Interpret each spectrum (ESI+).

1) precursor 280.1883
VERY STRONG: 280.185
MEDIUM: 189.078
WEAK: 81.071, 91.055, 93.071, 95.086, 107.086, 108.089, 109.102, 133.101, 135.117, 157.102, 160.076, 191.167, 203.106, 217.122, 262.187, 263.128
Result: By mass alone: 109.102 C8H13+, 95.086 C7H11+, 81.071 C6H9+. Formula: undetermined. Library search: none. Retention 8.8 min.

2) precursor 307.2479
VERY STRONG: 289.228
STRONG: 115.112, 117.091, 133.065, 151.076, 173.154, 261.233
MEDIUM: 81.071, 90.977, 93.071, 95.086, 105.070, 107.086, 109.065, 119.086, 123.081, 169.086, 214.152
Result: Ion formula probably C16H35O5+. This scan alone may not settle the call. Retention 8.8 min.

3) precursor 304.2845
VERY STRONG: 122.081 [C4H12NO3+], 304.286 [C17H38NO3+ precursor]
MEDIUM: 85.102 [C6H13+], 88.076 [C4H10NO+], 118.087 [C5H12NO2+], 256.264 [C16H34NO+ (CH4O2 lost)]
WEAK: 86.061 [C4H8NO+], 105.034, 113.060 [C6H9O2+], 227.184, 253.076, 271.087, 286.255, 287.168
Result: [M+H]+ of C17H37NO3; a weak lead is N,N-bis(2-hydroxyethyl)tridecan-1-amine oxide, CCCCCCCCCCCCC[N+]([O-])(CCO)CCO or something close to it. Likely class: Organonitrogen compounds. Retention 8.9 min.
Ranked candidates for C17H37NO3 [M+H]+: 0.61 N,N-bis(2-hydroxyethyl)tridecan-1-amine oxide, CCCCCCCCCCCCC[N+]([O-])(CCO)CCO; 0.39 not listed

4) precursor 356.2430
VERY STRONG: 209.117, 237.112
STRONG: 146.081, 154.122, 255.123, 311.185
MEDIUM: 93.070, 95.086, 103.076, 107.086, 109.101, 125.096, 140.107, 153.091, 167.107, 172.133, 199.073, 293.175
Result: Ion formula probably C19H34NO5+. Retention 8.9 min.

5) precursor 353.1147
VERY STRONG: 103.076 [C5H11O2+]
STRONG: 251.047 [C12H12O4P+]
Result: C17H22O6P+; most likely C17H21O6P as [M+H]+. No structure assigned. Likely class: Organic phosphoric acids and derivatives. Retention 8.9 min.
Ranked candidates for C17H21O6P [M+H]+: 0.18 COCCOCCOP(=O)(Oc1ccccc1)Oc1ccccc1 (in silico); 0.82 not listed

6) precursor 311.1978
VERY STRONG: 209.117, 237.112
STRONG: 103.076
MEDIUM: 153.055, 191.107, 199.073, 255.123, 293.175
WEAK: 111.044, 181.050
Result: Ion formula probably C14H32O5P+. This spectrum alone may not be enough to confirm it. Much of the strong signal is not assigned to this ion. Retention 9.0 min.

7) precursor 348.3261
VERY STRONG: 348.327 [C23H42NO+ precursor]
STRONG: 91.055 [C7H7+], 256.263
MEDIUM: 93.070 [C7H9+], 107.086 [C8H11+], 123.117 [C9H15+], 133.101 [C10H13+], 151.112 [C10H15O+]
WEAK: 81.071 [C6H9+], 82.946, 95.086 [C7H11+], 109.102 [C8H13+], 119.086 [C9H11+], 151.076, 169.123, 238.253 [C16H32N+], 240.269 [C16H34N+], 257.103
Result: C23H42NO+; most likely C23H42NO as [M]+. No structure assigned. Likely class: Benzene and substituted derivatives. Retention 9.0 min.
Ranked candidates for C23H42NO [M]+: 0.11 CCCCCCCCCCCCC(O)C[N+](C)(C)Cc1ccccc1 (in silico); 0.89 not listed

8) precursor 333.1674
VERY STRONG: 98.985, 333.168 [C17H26NaO5+ precursor]
MEDIUM: 143.068 [C5H12NaO3+], 149.060 [C9H9O2+], 176.989, 221.056
WEAK: 81.071 [C6H9+], 93.070 [C7H9+], 95.086 [C7H11+], 100.989, 105.034 [C7H5O+], 107.086 [C8H11+], 109.102 [C8H13+], 119.086 [C9H11+], 123.081 [C8H11O+], 277.105 [C13H18NaO5+ (C4H8 lost)]
Result: C17H26NaO5+; most likely C17H26O5 as [M+Na]+. No structure assigned. This ion alone may not settle the call. Retention 9.0 min.

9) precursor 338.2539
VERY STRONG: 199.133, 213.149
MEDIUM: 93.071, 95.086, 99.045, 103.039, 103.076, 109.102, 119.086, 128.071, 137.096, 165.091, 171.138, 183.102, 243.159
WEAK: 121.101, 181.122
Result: C16H36NO6+; most likely C16H32O6 as [M+NH4]+. No structure assigned. Much of the strong signal is not assigned to this ion. Retention 9.0 min.

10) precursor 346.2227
VERY STRONG: 91.055 [C7H7+], 93.070 [C7H9+], 107.086 [C8H11+], 133.101 [C10H13+], 149.096 [C10H13O+], 151.112 [C10H15O+]
STRONG: 81.070 [C6H9+], 95.086 [C7H11+], 105.070 [C8H9+], 109.102 [C8H13+], 113.060 [C6H9O2+], 119.086 [C9H11+], 131.086 [C10H11+], 167.107 [C10H15O2+], 172.133 [C9H18NO2+], 173.117 [C9H17O3+], 254.248, 293.212
Result: Ion formula probably C17H32NO6+. Retention 9.0 min.

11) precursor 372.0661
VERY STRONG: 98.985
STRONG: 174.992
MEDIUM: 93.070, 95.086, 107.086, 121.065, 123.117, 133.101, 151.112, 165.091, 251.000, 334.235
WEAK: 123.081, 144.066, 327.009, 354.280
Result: By mass alone: 133.101 C10H13+, 123.117 C9H15+, 121.065 C8H9O+, 107.086 C8H11+, 95.086 C7H11+, 93.070 C7H9+. Formula: undetermined. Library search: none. Retention 9.1 min.

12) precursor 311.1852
VERY STRONG: 209.117 [C12H17O3+], 237.112 [C13H17O4+ (C4H10O lost)]
STRONG: 103.076 [C5H11O2+]
MEDIUM: 153.055 [C8H9O3+], 191.107 [C12H15O2+], 199.073, 255.123 [C13H19O5+ (C4H8 lost)], 293.176 [C17H25O4+ (H2O lost)]
WEAK: 111.044 [C6H7O2+], 181.050 [C9H9O4+]
Result: C17H27O5+; most likely C17H26O5 as [M+H]+. No structure assigned. Retention 9.1 min.

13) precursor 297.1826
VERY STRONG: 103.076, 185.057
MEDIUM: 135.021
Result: By mass alone: 103.076 C5H11O2+. Tentative formulas, best first: C13H30O5P+ (100% of fragment height). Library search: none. Retention 9.1 min.

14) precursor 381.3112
VERY STRONG: 329.248
STRONG: 81.071 [C6H9+], 93.070 [C7H9+], 95.086 [C7H11+], 121.101 [C9H13+], 154.123 [C9H16NO+], 210.185 [C13H24NO+], 311.237, 328.263, 346.274 [C22H36NO2+ (H2O + NH3 lost)], 381.306
MEDIUM: 107.086 [C8H11+], 131.086 [C10H11+], 135.117 [C10H15+], 145.101 [C11H13+], 159.117 [C12H15+], 171.150 [C9H19N2O+], 347.257
Result: Ion formula probably C22H41N2O3+. This scan alone may not settle the call. Retention 9.1 min.

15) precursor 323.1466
VERY STRONG: 323.147 [C15H24NaO6+ precursor]
MEDIUM: 105.034 [C7H5O+], 163.075 [C10H11O2+], 251.126 [C12H20NaO4+ (C3H4O2 lost)]
WEAK: 81.071 [C6H9+], 85.029 [C4H5O2+], 93.070 [C7H9+], 95.086 [C7H11+], 105.070 [C8H9+], 107.086 [C8H11+], 109.101 [C8H13+], 119.086 [C9H11+], 121.101 [C9H13+], 133.101 [C10H13+], 137.096 [C9H13O+], 143.070 [C7H11O3+], 287.200, 305.211
Result: Ion formula probably C15H24NaO6+. Retention 9.2 min.

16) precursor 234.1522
VERY STRONG: 156.138 [C9H18NO+ (C2H6OS lost)]
MEDIUM: 100.076 [C5H10NO+]
Result: Ion formula probably C11H24NO2S+. Retention 9.2 min.

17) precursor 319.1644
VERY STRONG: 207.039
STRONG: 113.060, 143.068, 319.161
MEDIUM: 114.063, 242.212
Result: By mass alone: 113.060 C6H9O2+. Tentative formulas, best first: C13H29NaO5P+ (71% of fragment height). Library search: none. Retention 9.3 min.

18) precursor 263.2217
VERY STRONG: 89.060
STRONG: 151.097 [C6H15O4+]
MEDIUM: 107.071 [C4H11O3+], 133.086, 175.058, 189.074
WEAK: 83.086 [C6H11+], 95.086 [C7H11+]
Result: [M+H]+ of C14H30O4; a weak lead is 2-[2-(2-octoxyethoxy)ethoxy]ethanol, CCCCCCCCOCCOCCOCCO or something close to it. Likely class: Organooxygen compounds. Retention 9.3 min.
Ranked candidates for C14H30O4 [M+H]+: 0.14 2-[2-(2-octoxyethoxy)ethoxy]ethanol, CCCCCCCCOCCOCCOCCO; 0.86 not listed

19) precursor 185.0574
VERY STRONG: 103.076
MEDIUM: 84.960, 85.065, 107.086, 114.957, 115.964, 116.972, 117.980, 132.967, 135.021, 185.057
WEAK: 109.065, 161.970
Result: By mass alone: 103.076 C5H11O2+, 85.065 C5H9O+. Tentative formulas, best first: C5H14O5P+ (34% of fragment height). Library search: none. Retention 9.4 min.

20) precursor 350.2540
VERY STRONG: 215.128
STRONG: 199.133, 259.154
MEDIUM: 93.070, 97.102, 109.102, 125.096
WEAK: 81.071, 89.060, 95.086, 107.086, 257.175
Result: The ion is C17H36NO6+. Much of the strong signal is not assigned to this ion. Retention 9.4 min.

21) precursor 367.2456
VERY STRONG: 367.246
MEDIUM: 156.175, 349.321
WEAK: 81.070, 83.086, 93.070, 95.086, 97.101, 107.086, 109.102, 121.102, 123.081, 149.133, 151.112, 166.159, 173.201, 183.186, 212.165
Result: Ion formula probably C19H36NaO5+. Retention 9.4 min.

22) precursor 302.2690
VERY STRONG: 116.071 [C5H10NO2+], 302.269 [C17H36NO3+ precursor]
STRONG: 102.055 [C4H8NO2+], 183.138
MEDIUM: 253.180
WEAK: 86.061 [C4H8NO+], 88.076 [C4H10NO+], 95.086 [C7H11+], 120.066 [C4H10NO3+], 224.237, 284.261
Result: [M+H]+ of C17H35NO3; a weak lead is CCCCCCCCCCCCCNC(C(=O)O)C(C)O or something close to it. Retention 9.4 min.
Ranked candidates for C17H35NO3 [M+H]+: 0.56 CCCCCCCCCCCCCNC(C(=O)O)C(C)O; 0.44 not listed

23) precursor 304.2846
VERY STRONG: 304.285 [C17H38NO3+ precursor]
STRONG: 256.264 [C16H34NO+ (CH4O2 lost)]
MEDIUM: 88.076 [C4H10NO+], 122.081 [C4H12NO3+]
WEAK: 118.087 [C5H12NO2+], 286.276
Result: [M+H]+ of C17H37NO3; a weak lead is N,N-bis(2-hydroxyethyl)tridecan-1-amine oxide, CCCCCCCCCCCCC[N+]([O-])(CCO)CCO or something close to it. Retention 9.4 min.
Ranked candidates for C17H37NO3 [M+H]+: 0.67 N,N-bis(2-hydroxyethyl)tridecan-1-amine oxide, CCCCCCCCCCCCC[N+]([O-])(CCO)CCO; 0.33 not listed

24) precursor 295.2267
VERY STRONG: 85.029 [C4H5O2+], 221.117
STRONG: 101.024 [C4H5O3+], 133.101 [C10H13+], 139.112 [C9H15O+], 175.112, 193.122 [C12H17O2+], 239.128, 277.216, 295.226 [C18H31O3+ precursor]
MEDIUM: 81.070 [C6H9+], 83.086 [C6H11+], 91.055 [C7H7+], 95.086 [C7H11+], 107.086 [C8H11+], 121.101 [C9H13+], 131.086 [C10H11+], 233.133
Result: The ion is C18H31O3+. This scan alone may not settle the call. Retention 9.5 min.

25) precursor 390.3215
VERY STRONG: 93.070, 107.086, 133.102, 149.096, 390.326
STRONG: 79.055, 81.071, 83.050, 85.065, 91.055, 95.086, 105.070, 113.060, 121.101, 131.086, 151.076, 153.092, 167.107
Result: Tentative formulas, best first: C21H44NO5+ (96% of fragment height). Under C21H44NO5+: main product ions: 167.107 C10H15O2+, 153.092 C9H13O2+, 151.076 C9H11O2+, 149.096 C10H13O+, 133.102 C10H13+, 131.086 C10H11+, 121.101 C9H13+, 113.060 C6H9O2+, 107.086 C8H11+, 105.070 C8H9+, 95.086 C7H11+, 93.070 C7H9+, 91.055 C7H7+, 85.065 C5H9O+, 83.050 C5H7O+, 81.071 C6H9+, 79.055 C6H7+. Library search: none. Retention 9.5 min.

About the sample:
MS platform: Q Exactive
Run type: blank
Project: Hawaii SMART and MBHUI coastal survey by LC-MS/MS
